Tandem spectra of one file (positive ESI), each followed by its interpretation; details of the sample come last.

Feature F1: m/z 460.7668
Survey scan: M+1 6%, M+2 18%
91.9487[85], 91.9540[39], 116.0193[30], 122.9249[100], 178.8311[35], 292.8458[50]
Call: Reads as inorganic or metal-containing ion. Retention 10.6 min. CE 53.

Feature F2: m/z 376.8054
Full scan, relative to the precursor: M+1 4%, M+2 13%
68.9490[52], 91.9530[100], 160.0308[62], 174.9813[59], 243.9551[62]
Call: Reads as inorganic or metal-containing ion. Retention 10.6 min. CE 53.

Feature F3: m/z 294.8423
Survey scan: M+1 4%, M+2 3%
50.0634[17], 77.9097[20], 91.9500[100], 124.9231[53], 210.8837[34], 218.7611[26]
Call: Reads as inorganic or metal-containing ion. Retention 10.7 min. CE 53.

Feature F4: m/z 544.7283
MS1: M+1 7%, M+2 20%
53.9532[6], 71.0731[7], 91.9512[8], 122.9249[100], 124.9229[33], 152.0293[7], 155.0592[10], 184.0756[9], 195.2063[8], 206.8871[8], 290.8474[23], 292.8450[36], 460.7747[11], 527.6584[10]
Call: Reads as inorganic or metal-containing ion. Retention 10.6 min. CE 53.

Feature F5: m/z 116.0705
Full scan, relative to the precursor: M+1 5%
70.0655[100] = C4H8N+ pyrrolinium (proline/pyrrolidine immonium), 116.0710[14] = C5H10NO2+ (precursor)
Call: Likely Proline, O=C(O)C1CCCN1 (C5H9NO2, [M+H]+). Class: Carboxylic acids and derivatives. Retention 10.5 min. CE 53.
Ranked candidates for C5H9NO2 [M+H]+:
- Proline, O=C(O)C1CCCN1 (0.77)
- 2-(prop-1-enylamino)acetic acid, CC=CNCC(=O)O (0.03)
- not listed (0.20)

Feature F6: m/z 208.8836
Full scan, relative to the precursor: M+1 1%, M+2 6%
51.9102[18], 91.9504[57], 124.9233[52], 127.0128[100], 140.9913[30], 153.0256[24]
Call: Reads as inorganic or metal-containing ion. A better scan would help confirm this. Retention 10.5 min. CE 53.

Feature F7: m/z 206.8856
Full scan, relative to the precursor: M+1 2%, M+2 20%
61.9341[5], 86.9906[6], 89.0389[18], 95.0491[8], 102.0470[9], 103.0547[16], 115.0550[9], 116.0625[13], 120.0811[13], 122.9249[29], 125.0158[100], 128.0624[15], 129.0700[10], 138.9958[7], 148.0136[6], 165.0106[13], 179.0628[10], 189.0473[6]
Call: Unassigned. Retention 10.5 min. CE 53.

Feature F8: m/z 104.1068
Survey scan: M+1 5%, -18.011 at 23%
58.0656[56] = C3H8N+, 60.0812[35] = C3H10N+, 104.1073[100] = C5H14NO+ (precursor)
Call: [M]+ of C5H14NO; a weak lead is Choline, C[N+](C)(C)CCO or something close to it. Retention 10.6 min. CE 53.
Ranked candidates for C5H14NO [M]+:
- Choline, C[N+](C)(C)CCO (0.46)
- not listed (0.54)

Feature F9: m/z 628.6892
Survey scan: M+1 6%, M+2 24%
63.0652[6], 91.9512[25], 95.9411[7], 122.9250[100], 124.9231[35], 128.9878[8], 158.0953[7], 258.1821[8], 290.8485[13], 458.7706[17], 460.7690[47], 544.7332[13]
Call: Reads as inorganic or metal-containing ion. Retention 10.6 min. CE 53.

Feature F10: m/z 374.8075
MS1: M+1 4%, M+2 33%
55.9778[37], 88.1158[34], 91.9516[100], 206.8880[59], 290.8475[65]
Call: Reads as inorganic or metal-containing ion. Retention 10.5 min. CE 53.

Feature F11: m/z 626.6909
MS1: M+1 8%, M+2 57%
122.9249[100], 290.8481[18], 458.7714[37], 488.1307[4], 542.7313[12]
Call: Reads as inorganic or metal-containing ion. Retention 10.6 min. CE 53.

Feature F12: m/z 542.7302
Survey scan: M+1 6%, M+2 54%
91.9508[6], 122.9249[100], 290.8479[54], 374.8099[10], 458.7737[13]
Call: Reads as inorganic or metal-containing ion. Retention 10.6 min. CE 53.

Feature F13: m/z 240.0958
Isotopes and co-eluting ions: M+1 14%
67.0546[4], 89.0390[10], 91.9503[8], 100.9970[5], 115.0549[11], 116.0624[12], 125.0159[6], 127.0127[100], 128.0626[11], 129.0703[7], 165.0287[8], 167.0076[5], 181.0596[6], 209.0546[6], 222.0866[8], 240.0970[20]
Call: The ion is C13H17ClNO+. What was isolated is the M+2 isotope of that ion. Retention 10.6 min. CE 53.

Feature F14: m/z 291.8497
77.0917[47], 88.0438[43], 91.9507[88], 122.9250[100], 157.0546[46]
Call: Reads as inorganic or metal-containing ion. A better scan would help confirm this. Retention 10.6 min. CE 53.

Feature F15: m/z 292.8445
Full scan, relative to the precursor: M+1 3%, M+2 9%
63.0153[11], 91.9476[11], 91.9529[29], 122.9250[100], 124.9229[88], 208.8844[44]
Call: Reads as inorganic or metal-containing ion. Retention 10.5 min. CE 53.

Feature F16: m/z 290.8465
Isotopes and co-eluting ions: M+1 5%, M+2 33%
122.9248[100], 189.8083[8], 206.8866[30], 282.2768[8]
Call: Reads as inorganic or metal-containing ion. Retention 10.5 min. CE 53.

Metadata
Species: Rattus norvegicus
Instrument: Thermo Q Exactive Orbitrap
Health: control (group housed)
Treatment: vehicle (saline)
Time: 3 weeks treatment
Material: serum
Sample: group: Control; chromatography: HILIC; SeQuant ZIC-HILIC (150 x 2.1mm,5um)
Study: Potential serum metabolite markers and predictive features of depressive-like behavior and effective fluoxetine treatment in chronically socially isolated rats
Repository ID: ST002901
